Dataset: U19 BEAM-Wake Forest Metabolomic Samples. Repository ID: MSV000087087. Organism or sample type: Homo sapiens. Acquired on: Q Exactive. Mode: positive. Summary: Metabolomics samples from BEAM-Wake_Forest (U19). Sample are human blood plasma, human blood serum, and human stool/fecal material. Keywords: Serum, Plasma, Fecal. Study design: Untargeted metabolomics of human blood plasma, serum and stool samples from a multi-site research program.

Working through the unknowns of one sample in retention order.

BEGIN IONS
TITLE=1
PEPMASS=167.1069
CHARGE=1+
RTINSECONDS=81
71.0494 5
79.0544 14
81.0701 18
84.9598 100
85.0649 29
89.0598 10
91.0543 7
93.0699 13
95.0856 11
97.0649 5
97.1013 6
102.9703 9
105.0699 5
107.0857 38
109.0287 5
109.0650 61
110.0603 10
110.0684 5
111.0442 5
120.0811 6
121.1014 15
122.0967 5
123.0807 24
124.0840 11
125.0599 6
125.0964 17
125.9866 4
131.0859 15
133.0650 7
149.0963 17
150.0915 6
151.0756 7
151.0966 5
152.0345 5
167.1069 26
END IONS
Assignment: Likely formula C10H14O2 ([M+H]+, ion C10H15O2+). Confidence 0.81.
Assigned peaks: 167.1069 C10H15O2+ (precursor) | 151.0756 C9H11O2+ loss of CH4 | 149.0963 C10H13O+ loss of H2O | 133.0650 C9H9O+ loss of CH6O | 131.0859 C10H11+ loss of 2 H2O | 125.0964 C8H13O+ loss of C2H2O | 125.0599 C7H9O2+ loss of C3H6 | 123.0807 C8H11O+ loss of C2H4O | 121.1014 C9H13+ loss of CH2O2 | 111.0442 C6H7O2+ loss of C4H8 | 109.0650 C7H9O+ loss of C3H6O | 109.0287 C6H5O2+ loss of C4H10 | 107.0857 C8H11+ loss of C2H4O2 | 105.0699 C8H9+ loss of C2H6O2 | 97.1013 C7H13+ loss of C3H2O2 | 97.0649 C6H9O+ loss of C4H6O | 95.0856 C7H11+ loss of C3H4O2 | 93.0699 C7H9+ loss of C3H6O2 | 91.0543 C7H7+ loss of C3H8O2 | 85.0649 C5H9O+ loss of C5H6O | 81.0701 C6H9+ loss of C4H6O2 | 79.0544 C6H7+ loss of C4H8O2 | 71.0494 C4H7O+ loss of C6H8O

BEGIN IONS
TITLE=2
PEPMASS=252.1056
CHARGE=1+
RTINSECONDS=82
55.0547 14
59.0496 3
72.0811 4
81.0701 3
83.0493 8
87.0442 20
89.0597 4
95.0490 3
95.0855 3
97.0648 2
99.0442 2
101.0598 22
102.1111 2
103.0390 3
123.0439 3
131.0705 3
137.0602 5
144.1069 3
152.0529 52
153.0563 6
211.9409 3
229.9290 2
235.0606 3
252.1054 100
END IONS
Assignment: Ion formula probably C13H18NO2S+. Confidence 0.59.
Assigned peaks: 252.1054 C13H18NO2S+ (precursor) | 152.0529 C8H10NS+ | 137.0602 C8H9O2+ | 123.0439 C7H7O2+ | 101.0598 C5H9O2+ | 99.0442 C5H7O2+ | 97.0648 C6H9O+ | 95.0855 C7H11+ | 95.0490 C6H7O+ | 87.0442 C4H7O2+ | 83.0493 C5H7O+ | 81.0701 C6H9+ | 72.0811 C4H10N+ | 59.0496 C3H7O+ | 55.0547 C4H7+

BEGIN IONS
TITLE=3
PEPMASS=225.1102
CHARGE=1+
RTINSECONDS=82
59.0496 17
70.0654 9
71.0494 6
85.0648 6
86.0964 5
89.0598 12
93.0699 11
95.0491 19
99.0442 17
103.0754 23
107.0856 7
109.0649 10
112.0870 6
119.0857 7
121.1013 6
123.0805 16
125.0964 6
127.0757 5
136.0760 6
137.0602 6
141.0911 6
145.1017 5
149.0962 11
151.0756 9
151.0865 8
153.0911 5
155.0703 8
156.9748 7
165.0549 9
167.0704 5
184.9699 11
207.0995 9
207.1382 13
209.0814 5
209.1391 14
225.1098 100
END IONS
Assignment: Losses from the precursor: H2O to 207.0995. Small ions: 155.0703 C8H11O3+, 151.0865 C8H11N2O+, 151.0756 C9H11O2+, 149.0962 C10H13O+, 141.0911 C8H13O2+, 127.0757 C7H11O2+, 125.0964 C8H13O+, 123.0805 C8H11O+, 112.0870 C5H10N3+, 109.0649 C7H9O+, 107.0856 C8H11+, 103.0754 C5H11O2+, 99.0442 C5H7O2+, 95.0491 C6H7O+, 93.0699 C7H9+, 89.0598 C4H9O2+, 86.0964 C5H12N+, 85.0648 C5H9O+, 71.0494 C4H7O+, 70.0654 C4H8N+, 59.0496 C3H7O+.
